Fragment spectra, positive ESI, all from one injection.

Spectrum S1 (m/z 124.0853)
(124.086 10000) "precursor"; (109.088 86); (107.059 90) "C6H7N2+ loss of NH3"; (83.058 157) "C4H7N2+ loss of C2H3N".
Annotation: Best ion formula, uncertain: C6H10N3+. Confidence 0.54. It comes off at 13.4 min.

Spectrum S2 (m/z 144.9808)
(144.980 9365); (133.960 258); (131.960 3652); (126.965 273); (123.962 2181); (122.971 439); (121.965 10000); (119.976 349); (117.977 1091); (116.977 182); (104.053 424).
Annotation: Likely inorganic or metal-containing ion. Confidence 0.80. It comes off at 13.5 min.

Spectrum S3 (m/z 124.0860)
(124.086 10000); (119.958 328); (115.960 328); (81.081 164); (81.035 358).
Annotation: Best ion formula, uncertain: C6H10N3+. It comes off at 13.3 min.

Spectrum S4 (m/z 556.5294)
(556.530 10000) "precursor"; (540.534 364); (539.522 1122); (538.519 2910) "C34H68NO3+ loss of H2O"; (538.368 121); (537.508 476); (536.504 1696); (521.518 160); (520.510 510); (519.509 124); (518.489 194); (486.127 85); (454.069 90); (319.304 104); (318.301 865) "C18H40NO3+"; (301.287 194) "C22H37+"; (300.289 1902) "C18H38NO2+"; (283.280 267); (282.277 2332) "C18H36NO+"; (270.277 165) "C17H36NO+"; (266.284 165) "C18H36N+"; (265.269 916); (264.267 3760) "C18H34N+"; (257.265 260); (256.263 663) "C16H34NO+"; (252.265 979) "C17H34N+"; (239.243 126); (142.938 165); (137.132 114); (123.115 206) "C9H15+"; (110.104 109); (98.067 87); (95.084 211) "C7H11+"; (93.069 85); (81.071 102); (79.054 85).
Annotation: The ion is C34H70NO4+. This scan alone may not settle the call. Confidence 0.91. It comes off at 13.3 min.

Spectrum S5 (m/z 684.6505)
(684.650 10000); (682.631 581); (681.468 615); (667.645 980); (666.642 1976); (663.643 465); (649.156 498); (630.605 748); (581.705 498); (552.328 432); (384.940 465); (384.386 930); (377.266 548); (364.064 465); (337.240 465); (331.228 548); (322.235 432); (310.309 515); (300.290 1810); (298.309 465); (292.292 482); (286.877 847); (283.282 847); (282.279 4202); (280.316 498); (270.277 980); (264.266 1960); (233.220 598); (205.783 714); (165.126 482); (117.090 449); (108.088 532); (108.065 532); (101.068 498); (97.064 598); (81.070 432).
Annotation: Tentatively the lipid Cer 42:0;O4 (C42H85NO5, [M+H]+). It comes off at 13.7 min.

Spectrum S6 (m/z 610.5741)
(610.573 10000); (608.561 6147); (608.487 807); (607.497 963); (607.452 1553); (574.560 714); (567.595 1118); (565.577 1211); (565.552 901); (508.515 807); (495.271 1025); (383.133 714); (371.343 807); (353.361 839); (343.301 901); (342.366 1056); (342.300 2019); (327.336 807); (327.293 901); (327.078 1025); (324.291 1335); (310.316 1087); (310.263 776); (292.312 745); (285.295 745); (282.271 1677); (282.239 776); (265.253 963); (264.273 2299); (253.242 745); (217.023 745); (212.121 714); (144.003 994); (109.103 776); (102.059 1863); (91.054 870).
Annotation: Best ion formula, uncertain: C38H76NO4+. It comes off at 13.6 min.

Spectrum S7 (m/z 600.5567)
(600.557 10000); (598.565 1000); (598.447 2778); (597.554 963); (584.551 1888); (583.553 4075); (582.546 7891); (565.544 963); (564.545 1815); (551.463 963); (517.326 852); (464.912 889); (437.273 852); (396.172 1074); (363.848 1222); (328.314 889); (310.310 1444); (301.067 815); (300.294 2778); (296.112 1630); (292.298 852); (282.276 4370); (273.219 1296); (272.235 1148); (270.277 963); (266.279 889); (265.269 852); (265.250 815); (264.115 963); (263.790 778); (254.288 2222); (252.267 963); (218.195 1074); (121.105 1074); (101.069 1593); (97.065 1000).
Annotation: Best ion formula, uncertain: C36H74NO5+. This scan alone may not settle the call. It comes off at 13.7 min.

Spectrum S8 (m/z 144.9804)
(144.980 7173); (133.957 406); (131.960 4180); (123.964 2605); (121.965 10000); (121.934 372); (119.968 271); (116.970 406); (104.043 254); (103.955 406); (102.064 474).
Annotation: Likely inorganic or metal-containing ion. Confidence 0.80. It comes off at 13.5 min.

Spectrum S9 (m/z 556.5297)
(556.529 10000) "precursor"; (554.500 62); (540.528 74); (539.524 953); (538.521 3186); (537.512 305); (536.500 513); (522.234 75); (521.514 131); (520.505 317) "C34H66NO2+ loss of 2 H2O"; (518.502 75); (319.302 211); (318.298 833) "C18H40NO3+"; (301.289 522); (300.288 1667) "C18H38NO2+"; (298.275 80); (284.283 77); (283.280 430); (282.276 1660) "C18H36NO+"; (282.217 59); (270.272 186); (266.248 82); (265.255 331); (264.267 1829) "C18H34N+"; (257.266 125); (256.260 622) "C16H34NO+"; (254.282 202) "C17H36N+"; (253.267 102); (252.267 294) "C17H34N+"; (239.240 106); (135.113 177); (123.119 79); (121.096 69); (109.098 132); (90.054 91); (85.100 91).
Annotation: The ion is C34H70NO4+. Likely class: Sphingolipids. Confidence 1.00. It comes off at 13.3 min.

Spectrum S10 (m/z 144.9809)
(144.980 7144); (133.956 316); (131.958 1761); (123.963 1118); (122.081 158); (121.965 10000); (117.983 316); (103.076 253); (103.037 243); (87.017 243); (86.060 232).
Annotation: Likely inorganic or metal-containing ion. Confidence 0.80. It comes off at 13.5 min.

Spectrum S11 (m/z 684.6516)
(684.648 10000) "precursor"; (682.410 803); (682.086 619); (680.698 757); (668.655 642); (667.642 895); (666.639 3508) "C42H84NO4+ loss of H2O"; (666.409 551); (630.622 780); (628.592 895); (602.591 551); (515.392 803); (463.492 551); (441.294 619); (429.353 528) "C25H49O5+"; (421.962 895); (420.274 642); (385.390 573); (384.391 848); (356.343 528); (343.000 551); (328.313 551); (318.308 642); (310.307 734) "C20H40NO+"; (310.258 551); (300.288 1537) "C18H38NO2+"; (284.299 573); (283.280 2615); (282.279 5850) "C18H36NO+"; (281.252 528); (264.267 1307) "C18H34N+"; (252.270 803); (242.092 619); (180.107 619); (179.176 917) "C13H23+"; (107.965 504).
Annotation: Tentatively the lipid Cer 42:0;O4 (C42H85NO5, [M+H]+). Confidence 0.58. It comes off at 13.7 min.

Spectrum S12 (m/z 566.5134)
(566.513 10000) "precursor"; (564.530 663); (564.302 803); (563.384 683); (550.494 1466); (549.998 582); (549.718 582); (549.502 4980); (548.503 8496) "C35H66NO3+ loss of H2O"; (548.406 582); (548.270 683); (547.680 522); (546.541 663); (519.554 562); (328.319 864) "C20H42NO2+"; (323.113 562); (314.307 723); (310.309 2129) "C20H40NO+"; (300.294 1265); (299.306 1426); (297.301 1345); (296.289 2690); (296.204 562); (295.215 602); (284.296 763); (282.275 2249) "C18H36NO+"; (281.303 663); (278.277 1566); (277.272 582); (254.210 803) "C15H28NO2+"; (253.217 4277) "C16H29O2+"; (252.272 542); (211.207 1887); (209.115 582) "C12H17O3+"; (109.103 542); (101.058 582) "C5H9O2+".
Annotation: Best ion formula, uncertain: C35H68NO4+. Confidence 0.79. It comes off at 13.4 min.

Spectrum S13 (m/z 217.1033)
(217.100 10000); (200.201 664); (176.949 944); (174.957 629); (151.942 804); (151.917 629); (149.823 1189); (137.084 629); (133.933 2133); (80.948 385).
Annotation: Likely inorganic or metal-containing ion. This scan alone may not settle the call. Confidence 0.71. It comes off at 13.5 min.

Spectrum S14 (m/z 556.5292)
(556.529 10000) "precursor"; (554.481 90); (541.543 97); (540.520 353); (539.521 966); (538.517 3433) "C34H68NO3+ loss of H2O"; (537.506 109); (536.495 308); (521.508 329); (520.621 100); (520.517 471); (503.502 121); (328.270 88); (319.303 94); (318.299 1171) "C18H40NO3+"; (311.241 100); (301.284 178) "C22H37+"; (300.286 1855) "C18H38NO2+"; (298.274 121); (284.280 100); (283.278 232); (282.278 2413) "C18H36NO+"; (271.280 115); (270.278 407) "C17H36NO+"; (268.093 109); (266.261 220); (265.251 464) "C18H33O+"; (264.269 1484) "C18H34N+"; (256.260 440) "C16H34NO+"; (254.277 190); (252.265 244) "C17H34N+"; (247.241 163) "C18H31+"; (239.236 329) "C16H31O+"; (226.251 148) "C15H32N+"; (135.120 109); (95.086 244) "C7H11+".
Annotation: Likely the lipid Cer 34:0;O3 (C34H69NO4, [M+H]+). Confidence 0.78. It comes off at 13.3 min.

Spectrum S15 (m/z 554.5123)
(552.360 220); (552.145 145); (551.520 150); (551.366 163); (539.520 621); (538.510 912); (538.161 150); (537.504 3457); (537.455 145); (537.408 238); (537.005 145); (536.502 8916) "C34H66NO3+ loss of H2O"; (535.792 167); (535.475 154); (519.498 537); (518.486 1180) "C34H64NO2+ loss of 2 H2O"; (518.437 286); (518.397 308); (512.300 233); (511.287 269); (508.494 172); (507.499 141); (506.496 507); (318.302 282); (300.287 322); (283.281 167); (282.276 1423) "C18H36NO+"; (266.266 225); (265.270 2427); (264.265 10000) "C18H34N+"; (253.264 379); (252.266 2563) "C17H34N+"; (250.125 141); (177.179 150); (142.937 709); (95.087 163).
Annotation: Tentatively the lipid Cer 34:1;O3 (C34H67NO4, [M+H]+). Confidence 0.50. It comes off at 13.3 min.

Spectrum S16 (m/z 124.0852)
(124.086 10000) "precursor"; (102.950 239); (83.060 261) "C4H7N2+ loss of C2H3N".
Annotation: Best ion formula, uncertain: C6H10N3+. This scan alone may not settle the call. Confidence 0.89. It comes off at 13.3 min.

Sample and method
Organism or sample type: Mus musculus
Instrument: maXis
Study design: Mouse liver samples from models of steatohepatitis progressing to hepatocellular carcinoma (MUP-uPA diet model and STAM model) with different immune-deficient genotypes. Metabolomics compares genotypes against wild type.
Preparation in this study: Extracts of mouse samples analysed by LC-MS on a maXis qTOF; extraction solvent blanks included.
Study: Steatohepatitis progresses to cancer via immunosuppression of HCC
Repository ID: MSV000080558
